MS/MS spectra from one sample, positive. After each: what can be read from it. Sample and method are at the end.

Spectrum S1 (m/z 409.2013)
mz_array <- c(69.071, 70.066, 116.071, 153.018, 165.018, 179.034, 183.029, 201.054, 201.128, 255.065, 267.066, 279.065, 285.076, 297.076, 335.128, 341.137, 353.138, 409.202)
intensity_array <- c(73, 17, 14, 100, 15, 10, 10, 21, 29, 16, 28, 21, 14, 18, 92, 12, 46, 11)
Precursor loses C4H8 to 353.138. Fragments with one fitting formula: 116.071 C5H10NO2+. Energy setting: 27.5.

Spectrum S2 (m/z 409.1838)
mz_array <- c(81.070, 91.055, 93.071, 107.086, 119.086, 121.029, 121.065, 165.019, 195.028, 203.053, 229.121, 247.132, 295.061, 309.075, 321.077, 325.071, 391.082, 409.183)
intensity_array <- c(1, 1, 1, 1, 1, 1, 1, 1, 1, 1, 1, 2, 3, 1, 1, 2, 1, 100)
Tentative composition C19H30NaO8+. Energy setting: 27.5.
Peak formulas, by exact mass: 81.070: C6H9+; 91.055: C7H7+; 93.071: C7H9+; 107.086: C8H11+; 119.086: C9H11+; 121.029: C7H5O2+; 121.065: C8H9O+; 165.019: C8H5O4+; 195.028: C7H8NaO5+; 203.053: C6H12NaO6+; 229.121: C13H18NaO2+; 247.132: C13H20NaO3+; 409.183: C19H30NaO8+ precursor

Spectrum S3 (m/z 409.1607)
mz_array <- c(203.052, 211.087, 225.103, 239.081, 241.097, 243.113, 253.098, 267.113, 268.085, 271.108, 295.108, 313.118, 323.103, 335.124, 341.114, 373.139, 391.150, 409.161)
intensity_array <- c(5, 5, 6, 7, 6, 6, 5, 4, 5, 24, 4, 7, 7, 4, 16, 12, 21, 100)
Tentative composition C19H25N2O8+. Energy setting: 27.5.
Peak formulas, by exact mass: 211.087: C13H11N2O+; 225.103: C14H13N2O+; 241.097: C14H13N2O2+; 243.113: C14H15N2O2+; 267.113: C16H15N2O2+; 271.108: C15H15N2O3+; 295.108: C17H15N2O3+; 313.118: C17H17N2O4+; 323.103: C18H15N2O4+; 335.124: C16H19N2O6+; 341.114: C18H17N2O5+; 373.139: C19H21N2O6+; 391.150: C19H23N2O7+; 409.161: C19H25N2O8+ precursor

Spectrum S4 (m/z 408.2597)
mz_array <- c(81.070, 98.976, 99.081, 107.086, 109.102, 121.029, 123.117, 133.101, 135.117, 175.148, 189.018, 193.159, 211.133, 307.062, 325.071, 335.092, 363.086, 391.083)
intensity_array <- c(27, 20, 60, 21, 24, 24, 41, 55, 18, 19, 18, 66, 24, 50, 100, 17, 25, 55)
Fragments with one fitting formula: 135.117 C10H15+, 133.101 C10H13+, 123.117 C9H15+, 109.102 C8H13+, 107.086 C8H11+, 99.081 C6H11O+, 81.070 C6H9+. Energy setting: 27.5.

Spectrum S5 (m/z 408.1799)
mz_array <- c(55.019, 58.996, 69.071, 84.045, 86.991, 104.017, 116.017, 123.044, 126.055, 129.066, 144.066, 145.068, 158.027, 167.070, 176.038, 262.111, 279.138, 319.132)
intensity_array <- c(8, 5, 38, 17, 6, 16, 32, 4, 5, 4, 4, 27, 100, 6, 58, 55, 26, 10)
Tentative composition C16H30N3O7S+. Energy setting: 27.5.
Peak formulas, by exact mass: 55.019: C3H3O+; 58.996: C2H3S+; 69.071: C5H9+; 84.045: C4H6NO+; 86.991: C3H3OS+; 104.017: C3H6NOS+; 116.017: C4H6NOS+; 126.055: C6H8NO2+; 129.066: C5H9N2O2+; 145.068: C7H13OS+; 158.027: C6H8NO2S+; 167.070: C9H11O3+; 176.038: C6H10NO3S+; 262.111: C11H20NO4S+; 279.138: C11H23N2O4S+; 319.132: C13H23N2O5S+

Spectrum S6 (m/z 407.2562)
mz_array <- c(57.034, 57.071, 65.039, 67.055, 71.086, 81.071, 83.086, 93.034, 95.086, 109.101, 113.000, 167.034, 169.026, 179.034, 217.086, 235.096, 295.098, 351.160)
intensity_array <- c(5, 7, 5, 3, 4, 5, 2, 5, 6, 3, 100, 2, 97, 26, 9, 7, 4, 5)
Ion C20H40O6P+, likely [M+H]+ of C20H39O6P; structure open. Energy setting: 27.5.
Peak formulas, by exact mass: 57.034: C3H5O+; 57.071: C4H9+; 65.039: C5H5+; 71.086: C5H11+; 81.071: C6H9+; 93.034: C6H5O+; 95.086: C7H11+; 113.000: CH6O4P+; 169.026: C4H10O5P+
Candidates, with the chance of each: CCCCCCCCCCCCCCCC(=O)OCC1COP(=O)(OC)O1 as [M+H]+ (in silico), p=0.16; CCCCCCCCCCCCCCCC(=O)OCC(O)COP(=O)(O)OC as [M+H-H2O]+, p=0.09; none of these, p=0.75

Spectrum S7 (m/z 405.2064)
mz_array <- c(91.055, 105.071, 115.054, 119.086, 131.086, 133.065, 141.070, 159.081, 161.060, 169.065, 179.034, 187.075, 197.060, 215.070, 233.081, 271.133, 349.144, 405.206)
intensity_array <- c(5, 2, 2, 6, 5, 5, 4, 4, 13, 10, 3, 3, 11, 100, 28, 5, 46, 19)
Tentatively COc1ccc(C=CC(=O)c2cc(CC=C(C)C)c3c(c2O)C=CC(C)(C)O3)cc1 or a related isomer (C26H28O4, [M+H]+). Energy setting: 27.5.
Peak formulas, by exact mass: 91.055: C7H7+; 119.086: C9H11+; 131.086: C10H11+; 133.065: C9H9O+; 159.081: C11H11O+; 161.060: C10H9O2+; 169.065: C12H9O+; 197.060: C13H9O2+; 215.070: C13H11O3+; 233.081: C13H13O4+; 271.133: C17H19O3+; 349.144: C22H21O4+; 405.206: C26H29O4+ precursor
Candidates for C26H28O4 [M+H]+, with the chance of each: COc1ccc(C=CC(=O)c2cc(CC=C(C)C)c3c(c2O)C=CC(C)(C)O3)cc1, p=0.11; COc1ccc(C=CC(=O)c2cc3c(c(CC=C(C)C)c2O)OC(C)(C)C=C3)cc1 (in silico), p=0.03; none of these, p=0.86

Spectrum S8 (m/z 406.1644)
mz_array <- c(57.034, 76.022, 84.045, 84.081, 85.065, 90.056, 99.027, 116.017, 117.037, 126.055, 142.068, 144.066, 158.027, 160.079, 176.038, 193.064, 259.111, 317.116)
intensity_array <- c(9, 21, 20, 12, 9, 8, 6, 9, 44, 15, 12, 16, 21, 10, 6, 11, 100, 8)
Fragments with one fitting formula: 144.066 C6H10NO3+, 126.055 C6H8NO2+, 84.081 C5H10N+. Tentative formulas, best first: C16H28N3O7S+ (score 0.25, explains 73%). Energy setting: 27.5.

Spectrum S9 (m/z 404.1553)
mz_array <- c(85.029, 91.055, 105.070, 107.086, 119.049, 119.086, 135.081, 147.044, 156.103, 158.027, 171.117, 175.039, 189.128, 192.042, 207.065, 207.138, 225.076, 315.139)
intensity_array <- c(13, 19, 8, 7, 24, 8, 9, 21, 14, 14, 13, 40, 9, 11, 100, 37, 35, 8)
Tentatively Sinapic acid O-glucoside, COc1cc(C=CC(=O)O)cc(OC)c1OC1OC(CO)C(O)C(O)C1O or a related isomer (C17H22O10, [M+NH4]+). Energy setting: 27.5.
Peak formulas, by exact mass: 85.029: C4H5O2+; 91.055: C7H7+; 105.070: C8H9+; 107.086: C8H11+; 119.049: C8H7O+; 119.086: C9H11+; 135.081: C9H11O+; 147.044: C9H7O2+; 171.117: C13H15+; 175.039: C10H7O3+; 189.128: C13H17O+; 192.042: C10H8O4+•; 207.065: C11H11O4+; 207.138: C13H19O2+; 225.076: C11H13O5+
Candidates for C17H22O10 [M+NH4]+, with the chance of each: Sinapic acid O-glucoside, COc1cc(C=CC(=O)O)cc(OC)c1OC1OC(CO)C(O)C(O)C1O, p=0.38; Sinapoylhexoside, COc1cc(C=CC(=O)OC2OC(CO)C(O)C(O)C2O)cc(OC)c1O, p=0.17; none of these, p=0.45

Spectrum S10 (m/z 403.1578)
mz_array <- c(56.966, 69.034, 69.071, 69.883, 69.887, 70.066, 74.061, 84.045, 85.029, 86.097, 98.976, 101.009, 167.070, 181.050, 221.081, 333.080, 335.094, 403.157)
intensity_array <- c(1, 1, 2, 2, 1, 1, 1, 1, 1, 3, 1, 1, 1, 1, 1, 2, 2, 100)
Fragments with one fitting formula: 85.029 C4H5O2+, 84.045 C4H6NO+. Possible markers: 84.045 (glutamate or glutamine fragment). Energy setting: 27.5.

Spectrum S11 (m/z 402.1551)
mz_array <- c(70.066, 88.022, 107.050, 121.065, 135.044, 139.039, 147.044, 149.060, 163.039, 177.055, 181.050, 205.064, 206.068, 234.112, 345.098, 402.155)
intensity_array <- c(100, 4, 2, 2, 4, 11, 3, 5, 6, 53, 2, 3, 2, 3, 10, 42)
Tentative composition C21H24NO7+. Energy setting: 27.5.
Peak formulas, by exact mass: 70.066: C4H8N+; 139.039: C7H7O3+; 149.060: C9H9O2+; 163.039: C9H7O3+; 177.055: C10H9O3+; 345.098: C18H17O7+; 402.155: C21H24NO7+ precursor
Candidates for C21H23NO7 [M+H]+, with the chance of each: Oc1cc(C2Oc3c(c(O)cc(O)c3C3CCN3C3CC3)CC2O)cc(O)c1O (in silico), p=0.11; none of these, p=0.89

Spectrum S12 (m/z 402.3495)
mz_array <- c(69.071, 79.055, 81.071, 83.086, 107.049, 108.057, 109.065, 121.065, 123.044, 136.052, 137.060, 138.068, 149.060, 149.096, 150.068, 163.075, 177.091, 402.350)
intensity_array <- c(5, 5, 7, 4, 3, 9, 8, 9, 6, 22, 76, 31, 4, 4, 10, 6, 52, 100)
Fragments with one fitting formula: 149.096 C10H13O+, 137.060 C8H9O2+, 123.044 C7H7O2+, 121.065 C8H9O+, 109.065 C7H9O+. Energy setting: 27.5.

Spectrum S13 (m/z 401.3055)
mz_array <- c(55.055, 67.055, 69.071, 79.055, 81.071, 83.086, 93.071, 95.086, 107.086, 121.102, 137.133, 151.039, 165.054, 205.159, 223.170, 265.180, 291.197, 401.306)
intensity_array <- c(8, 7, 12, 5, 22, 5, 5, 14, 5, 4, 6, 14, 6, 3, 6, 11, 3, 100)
Ion C26H41O3+, likely [M+H]+ of C26H40O3; structure open. Energy setting: 27.5.
Peak formulas, by exact mass: 55.055: C4H7+; 67.055: C5H7+; 69.071: C5H9+; 79.055: C6H7+; 81.071: C6H9+; 83.086: C6H11+; 93.071: C7H9+; 95.086: C7H11+; 107.086: C8H11+; 121.102: C9H13+; 137.133: C10H17+; 151.039: C8H7O3+; 165.054: C9H9O3+; 205.159: C14H21O+; 223.170: C14H23O2+; 265.180: C16H25O3+; 291.197: C18H27O3+; 401.306: C26H41O3+ precursor

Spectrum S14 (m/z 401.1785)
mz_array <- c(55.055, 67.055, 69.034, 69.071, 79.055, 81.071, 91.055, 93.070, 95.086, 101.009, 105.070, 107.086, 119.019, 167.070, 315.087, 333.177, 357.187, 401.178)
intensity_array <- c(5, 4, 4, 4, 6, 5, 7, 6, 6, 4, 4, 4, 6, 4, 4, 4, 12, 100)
Fragments with one fitting formula: 107.086 C8H11+, 105.070 C8H9+, 93.070 C7H9+, 91.055 C7H7+. Possible markers: 91.055 (benzyl or tropylium). Energy setting: 27.5.

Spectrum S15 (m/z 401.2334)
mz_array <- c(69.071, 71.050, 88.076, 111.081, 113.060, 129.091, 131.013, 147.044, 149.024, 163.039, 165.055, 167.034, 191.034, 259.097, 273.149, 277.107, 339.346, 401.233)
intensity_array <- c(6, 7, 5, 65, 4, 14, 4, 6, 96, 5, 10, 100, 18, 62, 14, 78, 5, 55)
Fragments with one fitting formula: 129.091 C7H13O2+, 111.081 C7H11O+. Tentative formulas, best first: C24H33O5+ (score 0.43, explains 87%). Energy setting: 27.5.

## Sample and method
Source given for the study: Rhynchosia volubilis
Instrument: Q Exactive
Title: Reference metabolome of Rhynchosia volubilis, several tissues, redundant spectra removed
